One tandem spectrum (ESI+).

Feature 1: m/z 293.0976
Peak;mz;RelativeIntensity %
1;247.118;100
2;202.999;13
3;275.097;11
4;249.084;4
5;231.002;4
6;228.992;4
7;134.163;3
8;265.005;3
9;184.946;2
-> Ion formula probably C10H17N2O8+. This ion alone may not settle the call. Much of the strong signal is not assigned to this ion. Observed at 3.7 min.

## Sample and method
Organism or sample type: Homo sapiens
Instrument: LTQ Orbitrap Velos (Thermo Scientific)
This injection: material: maternal plasma
Dataset: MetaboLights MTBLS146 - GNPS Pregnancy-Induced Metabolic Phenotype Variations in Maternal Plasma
